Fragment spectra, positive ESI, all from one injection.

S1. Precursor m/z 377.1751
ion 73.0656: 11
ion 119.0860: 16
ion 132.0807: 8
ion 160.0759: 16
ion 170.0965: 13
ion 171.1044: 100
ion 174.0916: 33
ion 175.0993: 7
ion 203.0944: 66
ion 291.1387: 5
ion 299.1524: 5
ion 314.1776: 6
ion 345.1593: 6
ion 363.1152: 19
By mass alone: 119.0860 C9H11+, 73.0656 C4H9O+. tR 1633 s.

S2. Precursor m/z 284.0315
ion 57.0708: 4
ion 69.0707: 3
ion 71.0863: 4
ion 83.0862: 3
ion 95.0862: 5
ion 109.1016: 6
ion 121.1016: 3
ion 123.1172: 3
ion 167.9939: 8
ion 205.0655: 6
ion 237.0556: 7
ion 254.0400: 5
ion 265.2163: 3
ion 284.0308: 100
By mass alone: 83.0862 C6H11+, 71.0863 C5H11+, 69.0707 C5H9+, 57.0708 C4H9+. tR 1633 s.

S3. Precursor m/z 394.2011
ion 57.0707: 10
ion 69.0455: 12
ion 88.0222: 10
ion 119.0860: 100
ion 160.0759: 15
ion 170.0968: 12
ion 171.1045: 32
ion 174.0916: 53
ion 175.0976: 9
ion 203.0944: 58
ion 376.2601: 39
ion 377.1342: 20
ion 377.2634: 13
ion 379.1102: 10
Candidate ion formulas, none certain: C24H28NO4+ (score 0.52, explains 65%). If C24H28NO4+: fragments: 160.0759 C10H10NO+, 119.0860 C9H11+, 57.0707 C4H9+. tR 1633 s.

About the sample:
Source given for the study: environmental samples
Material: fracking fluid
Method: amino acid targeted analysis
Data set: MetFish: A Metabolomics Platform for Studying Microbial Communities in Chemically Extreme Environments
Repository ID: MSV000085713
